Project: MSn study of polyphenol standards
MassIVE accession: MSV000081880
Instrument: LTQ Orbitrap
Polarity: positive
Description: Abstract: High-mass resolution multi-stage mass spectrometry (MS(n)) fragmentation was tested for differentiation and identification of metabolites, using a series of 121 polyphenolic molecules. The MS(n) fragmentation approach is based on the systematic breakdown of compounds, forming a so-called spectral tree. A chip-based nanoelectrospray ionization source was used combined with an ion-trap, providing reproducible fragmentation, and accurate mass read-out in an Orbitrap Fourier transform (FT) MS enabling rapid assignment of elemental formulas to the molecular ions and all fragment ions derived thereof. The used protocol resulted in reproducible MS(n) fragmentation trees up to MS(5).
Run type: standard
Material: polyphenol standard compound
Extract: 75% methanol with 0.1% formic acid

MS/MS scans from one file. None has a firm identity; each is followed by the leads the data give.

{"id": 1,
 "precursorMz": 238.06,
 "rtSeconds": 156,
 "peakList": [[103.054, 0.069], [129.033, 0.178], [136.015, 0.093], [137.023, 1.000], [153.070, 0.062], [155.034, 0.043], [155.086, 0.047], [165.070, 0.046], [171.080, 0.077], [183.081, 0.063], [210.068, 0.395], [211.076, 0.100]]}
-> Probably not a sample metabolite as such: calcium adduct ion, CaC9H14N2O3+. (p = 0.68)

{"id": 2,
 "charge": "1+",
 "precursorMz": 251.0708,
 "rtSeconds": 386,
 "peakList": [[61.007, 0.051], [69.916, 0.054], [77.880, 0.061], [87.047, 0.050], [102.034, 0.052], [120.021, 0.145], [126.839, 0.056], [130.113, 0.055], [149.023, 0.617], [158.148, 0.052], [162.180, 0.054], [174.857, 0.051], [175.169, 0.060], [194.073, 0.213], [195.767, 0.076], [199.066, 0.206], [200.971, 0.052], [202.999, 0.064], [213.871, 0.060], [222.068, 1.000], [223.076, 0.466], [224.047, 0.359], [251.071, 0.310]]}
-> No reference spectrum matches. No confident formula.

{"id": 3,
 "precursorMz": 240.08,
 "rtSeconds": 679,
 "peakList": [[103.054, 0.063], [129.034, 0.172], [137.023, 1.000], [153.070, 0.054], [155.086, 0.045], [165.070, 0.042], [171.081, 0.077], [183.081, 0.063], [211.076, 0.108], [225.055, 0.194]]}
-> Probably not a sample metabolite as such: calcium adduct ion, CaC14H16O+. (p = 0.59)

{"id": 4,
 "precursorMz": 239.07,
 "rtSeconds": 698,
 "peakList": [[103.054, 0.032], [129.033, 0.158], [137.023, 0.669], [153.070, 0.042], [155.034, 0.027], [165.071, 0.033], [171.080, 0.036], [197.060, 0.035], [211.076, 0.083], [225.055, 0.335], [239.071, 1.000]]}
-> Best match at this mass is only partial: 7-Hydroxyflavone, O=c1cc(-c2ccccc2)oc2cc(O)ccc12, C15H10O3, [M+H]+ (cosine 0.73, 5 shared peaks). No confident formula.

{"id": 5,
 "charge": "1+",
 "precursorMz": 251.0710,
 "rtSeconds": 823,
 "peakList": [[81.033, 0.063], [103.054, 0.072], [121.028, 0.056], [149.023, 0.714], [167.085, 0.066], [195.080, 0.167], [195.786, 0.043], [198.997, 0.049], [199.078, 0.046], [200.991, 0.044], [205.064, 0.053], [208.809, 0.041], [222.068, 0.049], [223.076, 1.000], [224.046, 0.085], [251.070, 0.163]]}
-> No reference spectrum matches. No confident formula.

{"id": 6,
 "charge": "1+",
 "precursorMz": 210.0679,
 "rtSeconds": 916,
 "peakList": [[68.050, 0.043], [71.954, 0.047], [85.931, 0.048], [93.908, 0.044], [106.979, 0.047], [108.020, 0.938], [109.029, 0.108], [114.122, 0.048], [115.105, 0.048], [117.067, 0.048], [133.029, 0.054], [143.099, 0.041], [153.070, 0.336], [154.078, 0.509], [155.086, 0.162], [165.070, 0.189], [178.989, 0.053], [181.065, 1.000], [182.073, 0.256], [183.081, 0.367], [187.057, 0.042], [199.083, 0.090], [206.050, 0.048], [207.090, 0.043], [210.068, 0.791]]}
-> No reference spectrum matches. No confident formula.

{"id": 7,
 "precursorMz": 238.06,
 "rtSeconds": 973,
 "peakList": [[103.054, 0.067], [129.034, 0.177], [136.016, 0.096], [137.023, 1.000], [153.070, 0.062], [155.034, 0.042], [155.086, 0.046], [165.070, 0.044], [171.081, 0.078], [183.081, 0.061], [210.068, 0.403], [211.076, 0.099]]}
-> Probably not a sample metabolite as such: calcium adduct ion, CaC9H14N2O3+. (p = 0.68)

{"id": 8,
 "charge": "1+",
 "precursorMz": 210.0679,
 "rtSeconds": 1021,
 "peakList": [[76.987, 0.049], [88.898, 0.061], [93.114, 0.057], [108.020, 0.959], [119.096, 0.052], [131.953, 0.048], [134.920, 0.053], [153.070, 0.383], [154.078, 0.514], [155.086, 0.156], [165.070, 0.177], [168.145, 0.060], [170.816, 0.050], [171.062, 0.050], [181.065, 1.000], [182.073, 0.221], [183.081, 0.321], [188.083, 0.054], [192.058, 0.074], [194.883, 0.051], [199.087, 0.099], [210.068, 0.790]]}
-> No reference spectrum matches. No confident formula.

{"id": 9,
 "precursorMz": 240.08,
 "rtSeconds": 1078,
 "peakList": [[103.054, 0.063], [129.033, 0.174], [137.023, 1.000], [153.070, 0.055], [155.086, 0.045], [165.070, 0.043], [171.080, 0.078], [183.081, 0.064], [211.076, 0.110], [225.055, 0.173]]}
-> Probably not a sample metabolite as such: calcium adduct ion, CaC14H16O+. (p = 0.59)

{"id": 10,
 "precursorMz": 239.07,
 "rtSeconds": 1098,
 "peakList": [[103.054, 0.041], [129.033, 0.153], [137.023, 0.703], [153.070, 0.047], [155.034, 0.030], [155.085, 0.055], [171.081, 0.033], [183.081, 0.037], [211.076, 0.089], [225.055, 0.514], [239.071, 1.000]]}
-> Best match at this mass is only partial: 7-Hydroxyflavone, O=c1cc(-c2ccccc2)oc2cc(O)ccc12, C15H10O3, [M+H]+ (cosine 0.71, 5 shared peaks). No confident formula.

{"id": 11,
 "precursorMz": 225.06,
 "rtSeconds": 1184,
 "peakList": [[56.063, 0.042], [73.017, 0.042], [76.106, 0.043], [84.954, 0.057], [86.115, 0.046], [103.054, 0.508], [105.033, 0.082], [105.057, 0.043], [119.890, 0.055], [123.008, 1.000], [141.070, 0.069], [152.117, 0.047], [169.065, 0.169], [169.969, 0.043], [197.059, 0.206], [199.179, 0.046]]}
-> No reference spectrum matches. No confident formula.

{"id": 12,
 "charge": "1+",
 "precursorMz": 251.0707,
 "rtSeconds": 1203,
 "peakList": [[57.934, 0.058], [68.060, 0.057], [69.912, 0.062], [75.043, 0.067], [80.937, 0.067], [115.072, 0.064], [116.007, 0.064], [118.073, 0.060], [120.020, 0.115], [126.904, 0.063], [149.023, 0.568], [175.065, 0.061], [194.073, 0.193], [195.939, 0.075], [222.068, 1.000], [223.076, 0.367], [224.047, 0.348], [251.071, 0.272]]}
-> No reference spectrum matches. No confident formula. Small ions: 75.043 C3H7O2+.

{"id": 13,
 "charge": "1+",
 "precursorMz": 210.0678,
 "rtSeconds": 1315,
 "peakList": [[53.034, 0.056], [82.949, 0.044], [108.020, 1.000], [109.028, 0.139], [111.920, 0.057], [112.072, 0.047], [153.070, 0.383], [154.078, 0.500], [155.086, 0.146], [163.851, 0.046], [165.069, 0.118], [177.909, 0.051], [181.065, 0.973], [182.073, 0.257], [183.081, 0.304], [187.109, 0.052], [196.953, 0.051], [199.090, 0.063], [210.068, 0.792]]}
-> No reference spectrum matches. No confident formula. Small ions: 155.086 C12H11+.

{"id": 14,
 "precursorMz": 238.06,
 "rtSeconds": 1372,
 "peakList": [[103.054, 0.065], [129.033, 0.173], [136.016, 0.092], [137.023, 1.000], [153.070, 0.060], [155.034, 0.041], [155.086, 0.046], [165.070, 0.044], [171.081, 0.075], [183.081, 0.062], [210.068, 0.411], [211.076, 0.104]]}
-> Probably not a sample metabolite as such: calcium adduct ion, CaC9H14N2O3+. (p = 0.68)

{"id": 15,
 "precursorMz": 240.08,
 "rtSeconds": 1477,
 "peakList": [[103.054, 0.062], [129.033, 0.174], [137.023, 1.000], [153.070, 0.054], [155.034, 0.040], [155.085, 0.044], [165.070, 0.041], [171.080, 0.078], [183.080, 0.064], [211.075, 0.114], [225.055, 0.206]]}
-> Probably not a sample metabolite as such: calcium adduct ion, CaC14H16O+. (p = 0.59)

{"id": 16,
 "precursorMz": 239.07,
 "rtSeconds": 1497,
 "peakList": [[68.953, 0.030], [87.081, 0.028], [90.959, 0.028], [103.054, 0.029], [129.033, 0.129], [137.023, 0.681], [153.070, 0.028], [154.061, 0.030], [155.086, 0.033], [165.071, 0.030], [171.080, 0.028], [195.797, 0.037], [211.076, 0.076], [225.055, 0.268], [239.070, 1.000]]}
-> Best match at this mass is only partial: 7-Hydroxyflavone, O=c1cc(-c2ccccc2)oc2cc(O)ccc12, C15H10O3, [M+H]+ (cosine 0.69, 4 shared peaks). No confident formula.

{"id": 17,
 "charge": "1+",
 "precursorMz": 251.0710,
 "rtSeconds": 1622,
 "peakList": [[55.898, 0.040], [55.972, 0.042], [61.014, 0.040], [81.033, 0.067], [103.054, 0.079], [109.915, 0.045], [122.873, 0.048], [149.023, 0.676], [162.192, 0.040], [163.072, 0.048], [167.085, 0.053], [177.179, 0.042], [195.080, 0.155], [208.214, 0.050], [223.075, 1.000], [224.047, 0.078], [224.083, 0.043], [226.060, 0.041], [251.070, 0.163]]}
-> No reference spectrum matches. No confident formula.
